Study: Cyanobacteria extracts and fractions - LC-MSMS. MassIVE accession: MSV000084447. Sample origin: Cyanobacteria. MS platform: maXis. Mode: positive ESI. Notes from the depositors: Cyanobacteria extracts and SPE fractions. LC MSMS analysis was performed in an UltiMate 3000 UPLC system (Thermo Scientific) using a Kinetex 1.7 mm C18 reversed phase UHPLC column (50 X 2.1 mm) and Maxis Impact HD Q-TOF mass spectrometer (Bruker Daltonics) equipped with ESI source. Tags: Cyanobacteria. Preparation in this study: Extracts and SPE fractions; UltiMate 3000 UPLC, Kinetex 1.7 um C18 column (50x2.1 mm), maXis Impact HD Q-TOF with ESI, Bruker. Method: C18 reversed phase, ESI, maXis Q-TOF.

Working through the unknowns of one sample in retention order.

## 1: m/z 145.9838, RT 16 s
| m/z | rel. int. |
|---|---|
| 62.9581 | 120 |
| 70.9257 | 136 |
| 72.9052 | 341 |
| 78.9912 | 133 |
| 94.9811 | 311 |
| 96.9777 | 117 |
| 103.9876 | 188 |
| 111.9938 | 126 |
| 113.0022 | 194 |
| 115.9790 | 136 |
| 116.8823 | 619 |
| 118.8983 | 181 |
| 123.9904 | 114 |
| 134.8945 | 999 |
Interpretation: Reads as inorganic or metal-containing ion.

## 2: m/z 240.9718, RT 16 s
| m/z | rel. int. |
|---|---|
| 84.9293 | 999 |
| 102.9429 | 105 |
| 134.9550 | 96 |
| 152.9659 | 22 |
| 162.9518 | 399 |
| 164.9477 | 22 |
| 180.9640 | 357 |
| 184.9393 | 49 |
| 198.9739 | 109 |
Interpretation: Reads as inorganic or metal-containing ion.

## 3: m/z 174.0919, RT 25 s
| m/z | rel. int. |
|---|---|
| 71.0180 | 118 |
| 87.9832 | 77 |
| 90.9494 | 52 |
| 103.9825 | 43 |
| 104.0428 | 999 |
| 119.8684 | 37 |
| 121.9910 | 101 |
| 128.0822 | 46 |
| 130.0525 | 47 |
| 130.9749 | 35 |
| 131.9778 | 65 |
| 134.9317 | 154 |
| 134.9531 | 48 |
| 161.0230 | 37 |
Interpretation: Ion formula probably C11H12NO+. Some main peaks are unassigned, so the spectrum may be mixed.

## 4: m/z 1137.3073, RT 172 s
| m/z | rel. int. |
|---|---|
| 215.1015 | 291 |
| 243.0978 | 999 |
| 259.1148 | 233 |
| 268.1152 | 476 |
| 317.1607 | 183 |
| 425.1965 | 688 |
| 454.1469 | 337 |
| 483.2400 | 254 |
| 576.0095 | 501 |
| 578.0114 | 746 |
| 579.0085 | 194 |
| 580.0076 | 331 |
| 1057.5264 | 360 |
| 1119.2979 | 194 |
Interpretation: Neutral losses: H2O to 1119.2979.

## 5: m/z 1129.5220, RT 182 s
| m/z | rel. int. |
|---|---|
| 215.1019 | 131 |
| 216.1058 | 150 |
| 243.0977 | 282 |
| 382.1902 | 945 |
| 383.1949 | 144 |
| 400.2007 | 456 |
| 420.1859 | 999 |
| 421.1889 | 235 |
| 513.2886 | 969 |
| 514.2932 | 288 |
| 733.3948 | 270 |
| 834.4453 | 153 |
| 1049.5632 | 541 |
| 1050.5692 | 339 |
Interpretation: Ion formula probably C53H77N8O17S+.
Peak assignments: 1049.5632 C53H77N8O14+ (SO3 lost)

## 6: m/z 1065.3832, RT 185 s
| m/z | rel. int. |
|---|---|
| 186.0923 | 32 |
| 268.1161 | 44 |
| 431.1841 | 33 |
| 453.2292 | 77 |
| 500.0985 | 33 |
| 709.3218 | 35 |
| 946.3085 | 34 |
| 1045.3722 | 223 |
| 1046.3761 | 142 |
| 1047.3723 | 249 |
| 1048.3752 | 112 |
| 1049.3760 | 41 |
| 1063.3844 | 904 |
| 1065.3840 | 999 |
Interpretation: Neutral losses: H2O to 1047.3723, HF to 1045.3722.

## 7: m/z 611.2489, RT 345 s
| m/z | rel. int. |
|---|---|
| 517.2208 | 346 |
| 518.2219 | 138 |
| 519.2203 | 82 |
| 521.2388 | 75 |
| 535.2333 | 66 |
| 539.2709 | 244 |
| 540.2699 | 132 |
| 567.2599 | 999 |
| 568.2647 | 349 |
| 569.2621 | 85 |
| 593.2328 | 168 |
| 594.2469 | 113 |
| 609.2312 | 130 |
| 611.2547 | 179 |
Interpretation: C34H35N4O7+; most likely C34H34N4O7 as [M+H]+. No structure assigned. Likely class: Tetrapyrroles and derivatives.
Peak assignments: 519.2203 C28H31N4O6+ (C6H4O lost) | 535.2333 C32H31N4O4+ (C2H4O3 lost) | 539.2709 C32H35N4O4+ (C2O3 lost) | 567.2599 C33H35N4O5+ (CO2 lost) | 593.2328 C34H33N4O6+ (H2O lost) | 611.2547 precursor

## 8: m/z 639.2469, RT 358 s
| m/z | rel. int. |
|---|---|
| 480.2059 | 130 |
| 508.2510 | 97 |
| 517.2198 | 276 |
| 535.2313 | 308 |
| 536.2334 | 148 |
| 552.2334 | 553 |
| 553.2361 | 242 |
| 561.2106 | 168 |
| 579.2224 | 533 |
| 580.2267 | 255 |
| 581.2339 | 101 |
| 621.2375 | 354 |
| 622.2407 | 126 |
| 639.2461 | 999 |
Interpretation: C35H35N4O8+; most likely C35H34N4O8 as [M+H]+. No structure assigned.
Peak assignments: 508.2510 C33H34NO4+ (C2HN3O4 lost) | 561.2106 C33H29N4O5+ (C2H6O3 lost) | 579.2224 C33H31N4O6+ (C2H4O2 lost) | 621.2375 C35H33N4O7+ (H2O lost) | 639.2461 precursor
